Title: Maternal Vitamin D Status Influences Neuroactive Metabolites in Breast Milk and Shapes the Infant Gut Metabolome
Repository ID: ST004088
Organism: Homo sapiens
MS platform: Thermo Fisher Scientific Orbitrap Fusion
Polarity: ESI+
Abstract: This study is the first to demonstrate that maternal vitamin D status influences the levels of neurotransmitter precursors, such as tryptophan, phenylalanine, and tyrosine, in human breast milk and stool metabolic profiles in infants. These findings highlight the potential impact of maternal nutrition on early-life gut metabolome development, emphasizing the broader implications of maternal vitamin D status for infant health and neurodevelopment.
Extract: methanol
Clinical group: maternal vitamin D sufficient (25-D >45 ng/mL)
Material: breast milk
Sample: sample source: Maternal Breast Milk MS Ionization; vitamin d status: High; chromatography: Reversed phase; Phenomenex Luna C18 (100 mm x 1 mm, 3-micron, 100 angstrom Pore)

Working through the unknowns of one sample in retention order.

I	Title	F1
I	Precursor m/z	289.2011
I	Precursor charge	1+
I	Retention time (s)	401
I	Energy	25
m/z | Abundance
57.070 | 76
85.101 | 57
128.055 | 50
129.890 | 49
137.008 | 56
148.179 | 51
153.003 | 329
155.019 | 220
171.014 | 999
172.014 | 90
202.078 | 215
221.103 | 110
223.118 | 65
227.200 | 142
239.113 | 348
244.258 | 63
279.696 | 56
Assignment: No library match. No formula scored well. By mass alone: 85.101 C6H13+, 57.070 C4H9+.

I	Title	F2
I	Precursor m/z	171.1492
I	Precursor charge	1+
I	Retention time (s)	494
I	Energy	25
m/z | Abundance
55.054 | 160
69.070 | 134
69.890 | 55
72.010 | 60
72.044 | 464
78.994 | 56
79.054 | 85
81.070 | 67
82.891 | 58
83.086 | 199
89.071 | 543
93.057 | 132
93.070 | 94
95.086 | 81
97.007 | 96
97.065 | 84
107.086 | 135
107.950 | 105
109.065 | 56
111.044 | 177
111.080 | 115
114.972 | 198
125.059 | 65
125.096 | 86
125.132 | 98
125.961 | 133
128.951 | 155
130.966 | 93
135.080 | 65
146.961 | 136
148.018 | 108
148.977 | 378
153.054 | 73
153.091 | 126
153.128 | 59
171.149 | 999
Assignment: Tentatively 3-Cyclohexyl-1,1-dimethylurea, CN(C)C(=O)NC1CCCCC1 or a related isomer (C9H18N2O, [M+H]+). The spectrum may be mixed.
Chance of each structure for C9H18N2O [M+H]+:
0.23 3-Cyclohexyl-1,1-dimethylurea, CN(C)C(=O)NC1CCCCC1
0.77 not listed
Peak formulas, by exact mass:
55.054 C4H7+ (loss of C5H12N2O)
69.070 C5H9+ (loss of C4H10N2O)
72.044 C3H6NO+ (loss of C6H13N)
79.054 C6H7+ (loss of C3H12N2O)
81.070 C6H9+ (loss of C3H10N2O)
83.086 C6H11+ (loss of C3H8N2O)
89.071 C3H9N2O+ (loss of C6H10)
93.057 C6H7N+•
93.070 C7H9+ (loss of C2H10N2O)
95.086 C7H11+ (loss of C2H8N2O)
97.065 C6H9O+ (loss of C3H10N2)
107.086 C8H11+ (loss of CH8N2O)
111.080 C7H11O+ (loss of C2H8N2)
125.096 C8H13O+ (loss of CH6N2)
171.149 precursor

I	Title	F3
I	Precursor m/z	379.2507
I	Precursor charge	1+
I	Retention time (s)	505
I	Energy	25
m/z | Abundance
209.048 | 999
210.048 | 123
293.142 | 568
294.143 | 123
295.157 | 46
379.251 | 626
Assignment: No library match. Tentative formulas, best first: C19H39O5S+ (65% of fragment height). The first would be C19H38O5S as [M+H]+. If C19H39O5S+: fragments: 295.157 C13H27O5S+, 293.142 C13H25O5S+, 209.048 C7H13O5S+.

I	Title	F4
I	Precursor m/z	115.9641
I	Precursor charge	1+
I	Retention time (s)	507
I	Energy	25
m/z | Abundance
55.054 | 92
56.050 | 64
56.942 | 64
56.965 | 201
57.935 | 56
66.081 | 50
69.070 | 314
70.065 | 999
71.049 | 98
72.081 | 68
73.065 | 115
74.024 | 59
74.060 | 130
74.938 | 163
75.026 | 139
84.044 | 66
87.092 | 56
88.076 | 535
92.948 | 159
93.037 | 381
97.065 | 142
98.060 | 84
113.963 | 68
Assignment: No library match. No formula scored well.

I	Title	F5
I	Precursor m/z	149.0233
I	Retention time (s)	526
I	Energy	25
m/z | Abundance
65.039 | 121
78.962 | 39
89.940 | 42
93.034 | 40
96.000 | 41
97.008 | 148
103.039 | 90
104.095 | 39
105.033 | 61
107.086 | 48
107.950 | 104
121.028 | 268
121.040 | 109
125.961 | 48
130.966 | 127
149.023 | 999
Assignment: The ion is C8H5O3+. The spectrum may be mixed.

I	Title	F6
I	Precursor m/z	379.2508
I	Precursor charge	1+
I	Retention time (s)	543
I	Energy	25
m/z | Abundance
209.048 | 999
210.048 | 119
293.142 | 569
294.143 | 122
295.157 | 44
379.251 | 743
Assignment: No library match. Tentative formulas, best first: C19H39O5S+ (64% of fragment height). The first would be C19H38O5S as [M+H]+. If C19H39O5S+: main product ions: 295.157 C13H27O5S+, 293.142 C13H25O5S+, 209.048 C7H13O5S+.

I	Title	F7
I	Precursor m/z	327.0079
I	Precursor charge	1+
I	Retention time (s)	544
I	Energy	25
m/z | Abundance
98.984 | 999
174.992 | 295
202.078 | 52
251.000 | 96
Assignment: Tentative composition C9H19Cl3O4P+.
Chance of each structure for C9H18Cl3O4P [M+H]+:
0.22 Tris(2-chloropropyl) phosphate, CC(Cl)COP(=O)(OCC(C)Cl)OCC(C)Cl
0.17 Tris(1-chloro-2-propyl)phosphate, CC(CCl)OP(=O)(OC(C)CCl)OC(C)CCl
0.06 bis(1-chloropropan-2-yl) 2-chloropropyl phosphate, CC(Cl)COP(=O)(OC(C)CCl)OC(C)CCl
0.04 1-chloropropan-2-yl bis(2-chloropropyl) phosphate, CC(Cl)COP(=O)(OCC(C)Cl)OC(C)CCl
0.04 Tris(3-chloropropyl) phosphate, O=P(OCCCCl)(OCCCCl)OCCCCl
0.47 not listed

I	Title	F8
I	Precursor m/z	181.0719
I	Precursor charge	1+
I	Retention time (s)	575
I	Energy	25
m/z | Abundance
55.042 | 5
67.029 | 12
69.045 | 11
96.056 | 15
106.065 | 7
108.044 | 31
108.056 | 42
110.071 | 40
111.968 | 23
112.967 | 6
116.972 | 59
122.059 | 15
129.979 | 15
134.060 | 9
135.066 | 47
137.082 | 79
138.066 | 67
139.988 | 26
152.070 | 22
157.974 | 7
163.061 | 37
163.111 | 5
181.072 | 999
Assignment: [M+H]+ of C7H8N4O2; best candidate, uncertain: Theobromine, Cn1cnc2c1c(=O)[nH]c(=O)n2C. Likely class: Imidazopyrimidines.
Chance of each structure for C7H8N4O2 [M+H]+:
0.65 Theobromine, Cn1cnc2c1c(=O)[nH]c(=O)n2C
0.35 not listed
Peak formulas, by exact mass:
67.029 C3H3N2+ (loss of C4H6N2O2)
69.045 C3H5N2+ (loss of C4H4N2O2)
96.056 C4H6N3+ (loss of C3H3NO2)
108.044 C6H6NO+ (loss of CH3N3O)
108.056 C5H6N3+ (loss of C2H3NO2)
110.071 C5H8N3+ (loss of C2HNO2)
122.059 C5H6N4+•
135.066 C6H7N4+ (loss of CH2O2)
137.082 C6H9N4+ (loss of CO2)
138.066 C6H8N3O+ (loss of HNCO)
163.061 C7H7N4O+ (loss of H2O)
181.072 precursor
